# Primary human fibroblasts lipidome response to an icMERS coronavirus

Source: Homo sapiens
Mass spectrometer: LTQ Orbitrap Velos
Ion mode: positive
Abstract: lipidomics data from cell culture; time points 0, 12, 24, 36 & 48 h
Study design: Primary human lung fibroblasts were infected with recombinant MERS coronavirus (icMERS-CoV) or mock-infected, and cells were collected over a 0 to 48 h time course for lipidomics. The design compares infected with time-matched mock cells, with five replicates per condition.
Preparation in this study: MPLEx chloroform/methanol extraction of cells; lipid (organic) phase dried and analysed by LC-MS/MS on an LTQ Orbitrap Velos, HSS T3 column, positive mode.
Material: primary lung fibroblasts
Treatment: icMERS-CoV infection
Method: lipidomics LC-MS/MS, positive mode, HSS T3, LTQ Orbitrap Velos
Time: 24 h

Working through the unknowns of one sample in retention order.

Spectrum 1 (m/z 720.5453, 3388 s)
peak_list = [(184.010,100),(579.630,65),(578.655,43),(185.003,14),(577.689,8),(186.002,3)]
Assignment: Ion formula probably C39H77NO8P+. The selected precursor is its M+2 isotope peak.

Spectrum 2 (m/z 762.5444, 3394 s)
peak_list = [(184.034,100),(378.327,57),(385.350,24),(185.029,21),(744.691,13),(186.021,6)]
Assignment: Ion formula C44H77NO7P+; adduct and structure open. This scan alone may not settle the call. Much of the strong signal is not assigned to this ion.

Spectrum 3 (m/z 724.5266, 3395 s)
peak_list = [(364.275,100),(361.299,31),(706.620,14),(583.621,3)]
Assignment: Ion formula C41H75NO7P+; adduct and structure open. This scan alone may not settle the call.
Assigned peaks: 361.299 = C23H39NO2+•

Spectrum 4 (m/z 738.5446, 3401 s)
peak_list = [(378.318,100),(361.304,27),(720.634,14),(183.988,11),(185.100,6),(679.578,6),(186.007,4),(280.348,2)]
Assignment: Ion formula probably C42H77NO7P+. This scan alone may not settle the call.

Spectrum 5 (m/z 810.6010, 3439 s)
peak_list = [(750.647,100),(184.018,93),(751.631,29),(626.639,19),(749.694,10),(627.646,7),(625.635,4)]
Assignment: Ion formula probably C46H85NO8P+. This scan alone may not settle the call.

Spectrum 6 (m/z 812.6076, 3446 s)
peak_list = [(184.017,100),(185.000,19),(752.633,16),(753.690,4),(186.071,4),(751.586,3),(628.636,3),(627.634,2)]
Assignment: Ion formula probably C46H85NO8P+. The selected precursor is its M+2 isotope peak.

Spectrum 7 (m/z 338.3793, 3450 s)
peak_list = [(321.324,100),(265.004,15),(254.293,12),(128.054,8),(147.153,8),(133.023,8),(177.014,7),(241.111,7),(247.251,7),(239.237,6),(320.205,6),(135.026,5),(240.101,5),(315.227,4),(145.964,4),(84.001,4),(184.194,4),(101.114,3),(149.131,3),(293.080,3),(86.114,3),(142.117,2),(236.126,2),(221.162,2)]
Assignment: Ion formula probably C23H48N+. This scan alone may not settle the call. Much of the strong signal is not assigned to this ion.

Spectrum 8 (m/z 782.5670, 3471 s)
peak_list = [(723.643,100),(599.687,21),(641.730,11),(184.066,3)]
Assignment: Ion formula C42H82NNaO8P+; adduct and structure open. This scan alone may not settle the call. Much of the strong signal is not assigned to this ion.

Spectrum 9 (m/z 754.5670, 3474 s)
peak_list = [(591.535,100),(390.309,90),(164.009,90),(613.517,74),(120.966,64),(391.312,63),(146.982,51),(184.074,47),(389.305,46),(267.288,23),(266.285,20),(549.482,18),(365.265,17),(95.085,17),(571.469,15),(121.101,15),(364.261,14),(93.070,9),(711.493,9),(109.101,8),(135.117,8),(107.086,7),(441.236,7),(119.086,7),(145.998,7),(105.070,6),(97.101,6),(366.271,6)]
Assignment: Low-mass fragments fit 135.117 C10H15+, 121.101 C9H13+, 119.086 C9H11+, 109.101 C8H13+, 107.086 C8H11+, 105.070 C8H9+, 97.101 C7H13+, 95.085 C7H11+, 93.070 C7H9+.

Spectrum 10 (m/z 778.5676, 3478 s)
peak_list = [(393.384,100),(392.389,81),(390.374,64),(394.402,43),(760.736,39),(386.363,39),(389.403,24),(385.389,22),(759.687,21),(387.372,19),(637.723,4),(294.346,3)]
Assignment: Ion formula probably C45H79NO7P+. The selected precursor is its M+2 isotope peak.

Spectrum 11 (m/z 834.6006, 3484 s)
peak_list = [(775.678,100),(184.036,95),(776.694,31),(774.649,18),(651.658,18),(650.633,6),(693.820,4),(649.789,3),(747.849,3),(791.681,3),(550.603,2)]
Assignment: Ion formula probably C48H85NO8P+. This scan alone may not settle the call. Much of the strong signal is not assigned to this ion.

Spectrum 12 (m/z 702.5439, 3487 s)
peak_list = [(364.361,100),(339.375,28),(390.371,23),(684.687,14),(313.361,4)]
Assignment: Ion formula C39H77NO7P+; adduct and structure open. This scan alone may not settle the call. Much of the strong signal is not assigned to this ion.

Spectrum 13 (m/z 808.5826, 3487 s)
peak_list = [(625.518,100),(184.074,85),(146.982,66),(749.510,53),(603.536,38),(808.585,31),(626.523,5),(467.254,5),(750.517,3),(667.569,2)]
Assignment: A weak lead: PC 36:2, C44H84NO8P, [M+Na]+. This scan alone may not settle the call.
Assigned peaks: 808.585 = C44H84NNaO8P+ (precursor) | 749.510 = C41H75NaO8P+ loss of C3H9N | 467.254 = C23H41NaO6P+ | 146.982 = C2H5NaO4P+

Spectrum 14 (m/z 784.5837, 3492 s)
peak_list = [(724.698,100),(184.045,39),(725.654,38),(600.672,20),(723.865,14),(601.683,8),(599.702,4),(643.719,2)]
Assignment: Ion formula probably C44H83NO8P+. Much of the strong signal is not assigned to this ion.

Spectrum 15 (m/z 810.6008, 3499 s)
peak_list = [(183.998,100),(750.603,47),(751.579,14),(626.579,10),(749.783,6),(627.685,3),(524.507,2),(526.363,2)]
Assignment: Ion formula C46H85NO8P+; adduct and structure open. This scan alone may not settle the call. Much of the strong signal is not assigned to this ion.

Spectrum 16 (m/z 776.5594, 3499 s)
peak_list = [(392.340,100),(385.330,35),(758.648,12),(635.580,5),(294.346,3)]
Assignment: Ion formula C45H79NO7P+; adduct and structure open. This scan alone may not settle the call.
Assigned peaks: 635.580 = C44H75O2+ | 385.330 = C23H45O4+

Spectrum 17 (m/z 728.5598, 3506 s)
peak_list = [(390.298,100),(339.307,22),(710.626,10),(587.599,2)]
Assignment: Ion formula probably C41H79NO7P+. This scan alone may not settle the call.

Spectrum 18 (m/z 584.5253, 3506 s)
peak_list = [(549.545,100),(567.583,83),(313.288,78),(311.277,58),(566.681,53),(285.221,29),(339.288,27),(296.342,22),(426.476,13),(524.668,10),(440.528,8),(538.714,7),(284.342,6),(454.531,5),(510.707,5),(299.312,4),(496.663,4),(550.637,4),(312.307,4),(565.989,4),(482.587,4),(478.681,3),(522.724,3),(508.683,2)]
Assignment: Ion formula probably C35H70NO5+. Much of the strong signal is not assigned to this ion.

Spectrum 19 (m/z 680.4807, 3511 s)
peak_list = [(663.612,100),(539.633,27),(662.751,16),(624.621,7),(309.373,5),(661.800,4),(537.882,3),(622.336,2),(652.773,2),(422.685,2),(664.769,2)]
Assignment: Ion formula probably C42H67NO4P+. Another ion of the same compound would help confirm this. Much of the strong signal is not assigned to this ion.
